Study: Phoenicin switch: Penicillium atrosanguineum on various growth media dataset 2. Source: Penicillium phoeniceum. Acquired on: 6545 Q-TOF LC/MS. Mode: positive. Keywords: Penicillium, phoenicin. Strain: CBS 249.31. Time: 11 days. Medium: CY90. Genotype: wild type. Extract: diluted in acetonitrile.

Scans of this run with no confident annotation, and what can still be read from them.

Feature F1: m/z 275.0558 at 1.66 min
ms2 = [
    (275.056,73,"C14H11O6+ precursor"),
    (259.055,6),
    (257.045,49,"C14H9O5+ (H2O lost)"),
    (247.059,80,"C13H11O5+ (CO lost)"),
    (231.067,27,"C13H11O4+ (CO2 lost)"),
    (229.050,34,"C13H9O4+ (CH2O2 lost)"),
    (219.065,100,"C12H11O4+ (C2O2 lost)"),
    (216.041,6),
    (213.054,21,"C13H9O3+ (CH2O3 lost)"),
    (201.055,13,"C12H9O3+ (C2H2O3 lost)"),
    (193.050,18,"C10H9O4+ (C4H2O2 lost)"),
    (191.071,80,"C11H11O3+ (C3O3 lost)"),
    (175.077,25),
    (173.057,12),
    (165.018,9,"C8H5O4+ (C6H6O2 lost)"),
    (157.067,6),
    (147.082,10),
    (69.033,17,"C4H5O+")
]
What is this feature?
Ion C14H11O6+, likely [M+H]+ of C14H10O6; structure open. Confidence 0.70.
Possible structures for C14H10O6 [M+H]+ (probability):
  3,4,8,9-tetrahydroxy-1-methylbenzo[c]chromen-6-one, Cc1cc(O)c(O)c2oc(=O)c3cc(O)c(O)cc3c12 (6%)
  3,4,9,10-tetrahydroxy-8-methylbenzo[c]chromen-6-one, Cc1cc2c(=O)oc3c(O)c(O)ccc3c2c(O)c1O (4%)
  1,2,3-trihydroxy-6-methoxyxanthen-9-one, COc1ccc2c(=O)c3c(O)c(O)c(O)cc3oc2c1 (4%)
  none of these (86%)

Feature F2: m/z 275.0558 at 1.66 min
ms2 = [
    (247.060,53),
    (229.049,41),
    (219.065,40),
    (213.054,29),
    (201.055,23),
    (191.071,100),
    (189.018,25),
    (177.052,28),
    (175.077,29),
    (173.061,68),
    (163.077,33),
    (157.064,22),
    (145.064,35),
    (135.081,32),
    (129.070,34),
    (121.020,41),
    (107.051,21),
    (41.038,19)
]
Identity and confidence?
Reads as metal adduct ion. Confidence 0.63.

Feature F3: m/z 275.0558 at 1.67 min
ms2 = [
    (177.054,21,"C10H9O3+ (C4H2O3 lost)"),
    (173.062,22),
    (145.065,47,"C10H9O+ (C4H2O5 lost)"),
    (133.028,34,"C8H5O2+ (C6H6O4 lost)"),
    (128.062,57),
    (127.055,38,"C10H7+ (C4H4O6 lost)"),
    (123.044,50,"C7H7O2+ (C7H4O4 lost)"),
    (117.070,61),
    (115.055,82,"C9H7+ (C5H4O6 lost)"),
    (105.033,41,"C7H5O+ (C7H6O5 lost)"),
    (103.055,19,"C8H7+ (C6H4O6 lost)"),
    (95.049,26,"C6H7O+ (C8H4O5 lost)"),
    (93.071,20),
    (91.055,100,"C7H7+ (C7H4O6 lost)"),
    (77.040,42,"C6H5+ (C8H6O6 lost)"),
    (69.033,23,"C4H5O+"),
    (55.018,20,"C3H3O+"),
    (41.038,48,"C3H5+")
]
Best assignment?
Ion formula probably C14H11O6+. Confidence 0.74.

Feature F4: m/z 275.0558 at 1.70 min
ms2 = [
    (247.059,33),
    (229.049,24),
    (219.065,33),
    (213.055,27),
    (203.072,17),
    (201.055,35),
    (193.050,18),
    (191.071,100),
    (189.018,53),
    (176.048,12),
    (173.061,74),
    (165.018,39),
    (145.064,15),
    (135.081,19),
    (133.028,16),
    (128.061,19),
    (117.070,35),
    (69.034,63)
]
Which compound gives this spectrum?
Reads as metal adduct ion. Confidence 0.63.

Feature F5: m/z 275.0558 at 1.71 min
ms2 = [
    (191.072,8,"C11H11O3+ (C3O3 lost)"),
    (173.061,17),
    (148.053,16),
    (135.077,8),
    (133.028,9,"C8H5O2+ (C6H6O4 lost)"),
    (129.068,10),
    (128.061,23),
    (127.054,28,"C10H7+ (C4H4O6 lost)"),
    (123.042,20,"C7H7O2+ (C7H4O4 lost)"),
    (115.055,100,"C9H7+ (C5H4O6 lost)"),
    (107.084,10),
    (105.033,31,"C7H5O+ (C7H6O5 lost)"),
    (91.055,81,"C7H7+ (C7H4O6 lost)"),
    (77.040,52,"C6H5+ (C8H6O6 lost)"),
    (69.034,9,"C4H5O+"),
    (68.998,38,"C3HO2+"),
    (67.054,13),
    (41.038,21,"C3H5+")
]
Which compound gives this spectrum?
Ion formula probably C14H11O6+. This scan alone may not settle the call. Confidence 0.76.

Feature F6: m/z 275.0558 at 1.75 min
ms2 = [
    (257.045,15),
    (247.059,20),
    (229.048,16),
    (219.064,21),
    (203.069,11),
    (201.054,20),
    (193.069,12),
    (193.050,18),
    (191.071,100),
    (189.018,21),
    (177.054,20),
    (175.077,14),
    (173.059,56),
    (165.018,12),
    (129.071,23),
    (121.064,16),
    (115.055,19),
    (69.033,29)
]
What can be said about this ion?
Reads as metal adduct ion. Confidence 0.63.

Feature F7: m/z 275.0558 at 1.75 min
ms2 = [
    (193.049,25,"C10H9O4+ (C4H2O2 lost)"),
    (189.019,35),
    (173.059,27,"C11H9O2+ (C3H2O4 lost)"),
    (153.056,33),
    (145.064,57,"C10H9O+ (C4H2O5 lost)"),
    (137.023,30,"C7H5O3+ (C7H6O3 lost)"),
    (127.053,38,"C10H7+ (C4H4O6 lost)"),
    (123.045,26,"C7H7O2+ (C7H4O4 lost)"),
    (117.070,81),
    (116.064,31),
    (115.054,89,"C9H7+ (C5H4O6 lost)"),
    (109.027,30,"C6H5O2+ (C8H6O4 lost)"),
    (105.070,36),
    (91.055,100,"C7H7+ (C7H4O6 lost)"),
    (89.038,24,"C7H5+ (C7H6O6 lost)"),
    (83.012,29,"C4H3O2+ (C10H8O4 lost)"),
    (79.055,39,"C6H7+ (C8H4O6 lost)"),
    (41.038,71,"C3H5+")
]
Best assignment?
Ion formula probably C14H11O6+. This scan alone may not settle the call. Confidence 0.73.

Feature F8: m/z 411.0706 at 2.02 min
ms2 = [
    (411.071,23,"C21H15O9+ precursor"),
    (394.061,4),
    (393.060,100,"C21H13O8+ (H2O lost)"),
    (383.077,29,"C20H15O8+ (CO lost)"),
    (375.049,7,"C21H11O7+ (2 H2O lost)"),
    (367.079,3),
    (365.064,49,"C20H13O7+ (CH2O2 lost)"),
    (355.078,9,"C19H15O7+ (C2O2 lost)"),
    (339.085,4,"C19H15O6+ (C2O3 lost)"),
    (337.073,19,"C19H13O6+ (C2H2O3 lost)"),
    (309.075,7,"C18H13O5+ (C3H2O4 lost)"),
    (233.045,42,"C12H9O5+ (C9H6O4 lost)"),
    (232.034,3),
    (206.050,5),
    (205.049,19,"C11H9O4+"),
    (177.055,4,"C10H9O3+"),
    (154.080,2),
    (149.059,2)
]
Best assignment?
Ion C21H15O9+, likely [M+H]+ of C21H14O9; structure open. Confidence 0.88.

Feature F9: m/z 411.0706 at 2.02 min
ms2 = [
    (393.059,30,"C21H13O8+ (H2O lost)"),
    (367.080,12,"C20H15O7+ (CO2 lost)"),
    (365.065,67,"C20H13O7+ (CH2O2 lost)"),
    (347.053,12,"C20H11O6+ (CH2O2 + H2O lost)"),
    (337.069,78,"C19H13O6+ (C2H2O3 lost)"),
    (321.074,10,"C19H13O5+ (C2H2O4 lost)"),
    (319.058,13,"C19H11O5+ (C2H4O4 lost)"),
    (311.089,13,"C18H15O5+ (C3O4 lost)"),
    (309.076,77,"C18H13O5+ (C3H2O4 lost)"),
    (293.082,15,"C18H13O4+ (C3H2O5 lost)"),
    (291.065,10,"C18H11O4+ (C3H4O5 lost)"),
    (281.078,25,"C17H13O4+ (C4H2O5 lost)"),
    (265.086,11,"C17H13O3+ (C4H2O6 lost)"),
    (233.043,53,"C12H9O5+ (C9H6O4 lost)"),
    (205.050,100,"C11H9O4+"),
    (205.013,13),
    (203.035,13,"C11H7O4+"),
    (177.054,33,"C10H9O3+")
]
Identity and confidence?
Ion C21H15O9+, likely [M+H]+ of C21H14O9; structure open. Confidence 0.87.

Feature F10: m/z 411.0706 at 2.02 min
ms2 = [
    (309.075,26,"C18H13O5+ (C3H2O4 lost)"),
    (281.079,38,"C17H13O4+ (C4H2O5 lost)"),
    (263.070,25,"C17H11O3+ (C4H4O6 lost)"),
    (253.088,21),
    (235.074,23,"C16H11O2+ (C5H4O7 lost)"),
    (225.090,46),
    (207.079,28,"C15H11O+"),
    (205.049,100,"C11H9O4+"),
    (177.055,92,"C10H9O3+"),
    (149.059,33,"C9H9O2+"),
    (147.044,26,"C9H7O2+"),
    (123.046,25,"C7H7O2+"),
    (121.030,21,"C7H5O2+"),
    (105.071,20),
    (95.049,20,"C6H7O+"),
    (93.070,25),
    (91.055,28,"C7H7+"),
    (79.055,21,"C6H7+")
]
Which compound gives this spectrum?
Ion C21H15O9+, likely [M+H]+ of C21H14O9; structure open. Confidence 0.73.

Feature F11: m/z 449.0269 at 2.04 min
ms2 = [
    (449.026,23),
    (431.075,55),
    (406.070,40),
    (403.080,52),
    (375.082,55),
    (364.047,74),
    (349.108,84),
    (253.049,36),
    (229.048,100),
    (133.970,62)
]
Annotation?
Ion formula probably C21H14KO9+. This ion alone may not settle the call. Much of the strong signal is not assigned to this ion.

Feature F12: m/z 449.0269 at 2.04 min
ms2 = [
    (281.112,53),
    (277.087,70,"C18H13O3+ (C3HKO6 lost)"),
    (249.091,100,"C17H13O2+ (C4HKO7 lost)"),
    (157.063,25)
]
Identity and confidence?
Ion C21H14KO9+, likely [M+K]+ of C21H14O9; structure open. This ion alone may not settle the call. Confidence 0.81.

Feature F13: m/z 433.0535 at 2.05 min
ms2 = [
    (433.052,100,"C21H14NaO9+ precursor"),
    (415.038,3,"C21H12NaO8+ (H2O lost)"),
    (405.059,16,"C20H14NaO8+ (CO lost)"),
    (355.120,1),
    (353.052,5),
    (255.026,5)
]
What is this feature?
Ion C21H14NaO9+, likely [M+Na]+ of C21H14O9; structure open. This ion alone may not settle the call. Confidence 0.72.

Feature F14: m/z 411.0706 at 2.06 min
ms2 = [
    (411.070,25,"C21H15O9+ precursor"),
    (393.060,100,"C21H13O8+ (H2O lost)"),
    (383.077,13,"C20H15O8+ (CO lost)"),
    (369.063,8,"C19H13O8+ (C2H2O lost)"),
    (367.080,10,"C20H15O7+ (CO2 lost)"),
    (365.064,43,"C20H13O7+ (CH2O2 lost)"),
    (337.070,20,"C19H13O6+ (C2H2O3 lost)"),
    (325.078,4),
    (325.043,4),
    (309.080,7),
    (291.061,5,"C18H11O4+ (C3H4O5 lost)"),
    (263.070,5,"C17H11O3+ (C4H4O6 lost)"),
    (233.045,43,"C12H9O5+ (C9H6O4 lost)"),
    (205.049,36,"C11H9O4+"),
    (179.032,9,"C9H7O4+"),
    (177.054,8,"C10H9O3+"),
    (68.998,13,"C3HO2+"),
    (55.017,5,"C3H3O+")
]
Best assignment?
Ion C21H15O9+, likely [M+H]+ of C21H14O9; structure open. Confidence 0.87.

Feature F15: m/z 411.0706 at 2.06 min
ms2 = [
    (393.059,26,"C21H13O8+ (H2O lost)"),
    (383.076,26,"C20H15O8+ (CO lost)"),
    (365.064,52,"C20H13O7+ (CH2O2 lost)"),
    (337.070,75,"C19H13O6+ (C2H2O3 lost)"),
    (327.084,11,"C18H15O6+ (C3O3 lost)"),
    (321.074,12,"C19H13O5+ (C2H2O4 lost)"),
    (319.064,8),
    (309.075,36,"C18H13O5+ (C3H2O4 lost)"),
    (265.090,8),
    (255.032,10),
    (253.082,11),
    (237.089,16),
    (233.046,65,"C12H9O5+ (C9H6O4 lost)"),
    (209.092,9),
    (205.049,100,"C11H9O4+"),
    (205.014,24),
    (177.057,27),
    (151.038,14,"C8H7O3+")
]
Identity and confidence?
Ion C21H15O9+, likely [M+H]+ of C21H14O9; structure open. Confidence 0.85.

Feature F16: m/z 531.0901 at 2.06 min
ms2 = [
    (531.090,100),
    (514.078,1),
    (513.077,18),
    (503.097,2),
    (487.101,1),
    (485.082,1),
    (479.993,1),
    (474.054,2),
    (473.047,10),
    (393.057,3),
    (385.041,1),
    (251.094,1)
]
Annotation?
Formula candidates: C20H23N2O13S+ (score 0.58, explains 87%); C23H19N2O13+ (score 0.19, explains 93%). If right, neutral C20H22N2O13S, [M+H]+. If C20H23N2O13S+: assigned ions: 513.077 C20H21N2O12S+, 503.097 C19H23N2O12S+, 487.101 C19H23N2O11S+, 485.082 C19H21N2O11S+, 473.047 C17H17N2O12S+. Precursor loses H2O to 513.077.

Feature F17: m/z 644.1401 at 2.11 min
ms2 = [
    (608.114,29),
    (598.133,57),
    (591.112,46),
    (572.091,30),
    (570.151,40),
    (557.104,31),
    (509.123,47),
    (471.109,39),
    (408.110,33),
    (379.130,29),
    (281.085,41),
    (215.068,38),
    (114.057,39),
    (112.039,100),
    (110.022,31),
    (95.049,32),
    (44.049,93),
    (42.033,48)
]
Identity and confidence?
Formula candidates: C33H26NO13+ (score 0.58, explains 91%). If C33H26NO13+: main product ions: 608.114 C33H22NO11+, 598.133 C32H24NO11+, 591.112 C30H23O13+, 572.091 C33H18NO9+, 557.104 C30H21O11+, 509.123 C30H21O8+, 379.130 C26H19O3+, 215.068 C13H11O3+, 112.039 C5H6NO2+, 110.022 C5H4NO2+, 95.049 C6H7O+, 44.049 C2H6N+, 42.033 C2H4N+. Precursor loses 2 H2O to 608.114, CH2O2 to 598.133.

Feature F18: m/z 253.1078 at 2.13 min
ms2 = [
    (203.035,7),
    (191.072,74,"C11H11O3+ (C2H6O2 lost)"),
    (159.079,7,"C11H11O+ (C2H6O4 lost)"),
    (159.040,6),
    (149.101,9),
    (149.059,8,"C9H9O2+ (C4H8O3 lost)"),
    (145.065,15,"C10H9O+ (C3H8O4 lost)"),
    (121.064,22,"C8H9O+ (C5H8O4 lost)"),
    (119.087,7,"C9H11+ (C4H6O5 lost)"),
    (117.070,16,"C9H9+ (C4H8O5 lost)"),
    (115.055,64,"C9H7+ (C4H10O5 lost)"),
    (106.081,10),
    (105.069,19,"C8H9+ (C5H8O5 lost)"),
    (91.055,100,"C7H7+ (C6H10O5 lost)"),
    (79.054,27,"C6H7+ (C7H10O5 lost)"),
    (77.040,33,"C6H5+ (C7H12O5 lost)"),
    (69.032,22,"C4H5O+ (C9H12O4 lost)"),
    (43.018,24,"C2H3O+")
]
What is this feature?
Ion formula probably C13H17O5+. Confidence 0.67.

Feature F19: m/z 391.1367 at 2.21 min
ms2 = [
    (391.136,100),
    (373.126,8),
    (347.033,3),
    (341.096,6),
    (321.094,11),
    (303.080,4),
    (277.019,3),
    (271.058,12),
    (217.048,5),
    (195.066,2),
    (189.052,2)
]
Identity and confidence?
Formula candidates: C22H17F2N4O+ (score 0.51, explains 92%); C19H18F3N4O2+ (score 0.37, explains 92%). If right, neutral C22H16F2N4O, [M+H]+. If C22H17F2N4O+: fragments: 373.126 C22H15F2N4+, 321.094 C18H11F2N4+, 189.052 C12H7F2+. Precursor loses H2O to 373.126.

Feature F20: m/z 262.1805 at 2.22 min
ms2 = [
    (262.180,100,"C16H24NO2+ precursor"),
    (198.934,3),
    (189.051,7),
    (166.086,24,"C9H12NO2+ (C7H12 lost)"),
    (124.040,24,"C6H6NO2+ (C10H18 lost)")
]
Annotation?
Ion C16H24NO2+, likely [M+H]+ of C16H23NO2; structure open. Confidence 0.88.
Possible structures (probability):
  deoxyakanthomycin, CC1CC(C)C(c2c(O)ccnc2O)C(C)C(C)(O)C1 as [M+H-H2O]+ (14%)
  Menthyl nicotinate, CC1CCC(C(C)C)C(OC(=O)c2cccnc2)C1 as [M+H]+ (3%)
  none of these (83%)

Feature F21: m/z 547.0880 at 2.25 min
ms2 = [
    (417.099,43,"C24H17O7+ (C4H2O5 lost)"),
    (389.102,41),
    (341.065,87,"C18H13O7+"),
    (313.071,100,"C17H13O6+"),
    (299.056,49,"C16H11O6+"),
    (295.060,48,"C17H11O5+"),
    (285.076,77,"C16H13O5+"),
    (271.061,79,"C15H11O5+"),
    (267.066,57,"C16H11O4+"),
    (258.089,42),
    (257.082,52),
    (243.066,69,"C14H11O4+"),
    (239.071,61,"C15H11O3+"),
    (229.086,53),
    (211.076,41,"C14H11O2+"),
    (205.014,41),
    (151.040,82,"C8H7O3+"),
    (121.030,72,"C7H5O2+")
]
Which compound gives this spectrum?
Ion C28H19O12+, likely [M+H]+ of C28H18O12; structure open. This scan alone may not settle the call. Confidence 0.92.

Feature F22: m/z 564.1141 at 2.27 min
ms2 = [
    (564.111,14,"C28H22NO12+ precursor"),
    (548.088,7),
    (547.087,100,"C28H19O12+ (NH3 lost)"),
    (529.075,18,"C28H17O11+ (H2O + NH3 lost)"),
    (520.094,2),
    (519.092,24,"C27H19O11+ (CH3NO lost)"),
    (511.067,2),
    (501.080,14,"C27H17O10+ (CH5NO2 lost)"),
    (491.099,9,"C26H19O10+ (C2H3NO2 lost)"),
    (485.088,13,"C27H17O9+ (CH5NO3 lost)"),
    (473.085,5,"C26H17O9+ (C2H5NO3 lost)"),
    (457.088,2),
    (369.063,3),
    (341.065,42,"C18H13O7+"),
    (315.085,9,"C17H15O6+"),
    (314.079,6,"C20H12NO3+"),
    (313.072,5,"C17H13O6+"),
    (297.077,2)
]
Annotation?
Ion C28H22NO12+, likely [M+NH4]+ of C28H18O12; structure open. Confidence 0.73.

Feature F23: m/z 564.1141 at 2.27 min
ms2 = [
    (445.092,21,"C25H17O8+ (C3H5NO4 lost)"),
    (427.081,23,"C25H15O7+ (C3H7NO5 lost)"),
    (417.096,29,"C24H17O7+ (C4H5NO5 lost)"),
    (341.066,100,"C18H13O7+"),
    (313.071,85,"C17H13O6+"),
    (299.054,28,"C16H11O6+"),
    (297.076,27,"C17H13O5+"),
    (295.061,37,"C17H11O5+"),
    (286.083,28),
    (285.075,46,"C16H13O5+"),
    (271.061,51,"C15H11O5+"),
    (267.066,22,"C16H11O4+"),
    (257.079,41,"C15H13O4+"),
    (243.066,42,"C14H11O4+"),
    (229.087,27,"C14H13O3+"),
    (207.029,28,"C10H7O5+"),
    (205.014,22),
    (151.040,32,"C8H7O3+")
]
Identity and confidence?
The ion is C28H22NO12+. This scan alone may not settle the call. Confidence 0.94.

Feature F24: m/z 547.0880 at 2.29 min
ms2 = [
    (399.086,40,"C24H15O6+ (C4H4O6 lost)"),
    (389.101,42),
    (371.092,38,"C23H15O5+ (C5H4O7 lost)"),
    (341.065,100,"C18H13O7+"),
    (313.072,91,"C17H13O6+"),
    (295.059,41,"C17H11O5+"),
    (285.076,64,"C16H13O5+"),
    (271.060,76,"C15H11O5+"),
    (269.080,53,"C16H13O4+"),
    (267.066,52,"C16H11O4+"),
    (257.080,61),
    (243.066,77,"C14H11O4+"),
    (239.070,57,"C15H11O3+"),
    (229.086,47),
    (205.014,53),
    (151.040,75,"C8H7O3+"),
    (123.044,43,"C7H7O2+"),
    (69.033,43,"C4H5O+")
]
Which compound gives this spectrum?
Ion C28H19O12+, likely [M+H]+ of C28H18O12; structure open. This scan alone may not settle the call. Confidence 0.92.

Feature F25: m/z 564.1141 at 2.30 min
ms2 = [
    (564.111,22,"C28H22NO12+ precursor"),
    (548.091,5),
    (547.086,100,"C28H19O12+ (NH3 lost)"),
    (530.080,3),
    (529.077,16,"C28H17O11+ (H2O + NH3 lost)"),
    (519.092,23,"C27H19O11+ (CH3NO lost)"),
    (511.064,2),
    (501.080,16,"C27H17O10+ (CH5NO2 lost)"),
    (491.093,6,"C26H19O10+ (C2H3NO2 lost)"),
    (485.087,13,"C27H17O9+ (CH5NO3 lost)"),
    (475.097,2),
    (473.085,3),
    (341.065,30,"C18H13O7+"),
    (315.087,8,"C17H15O6+"),
    (314.078,4),
    (313.071,5,"C17H13O6+"),
    (286.083,3),
    (229.080,2)
]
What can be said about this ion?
Ion C28H22NO12+, likely [M+NH4]+ of C28H18O12; structure open. Confidence 0.73.
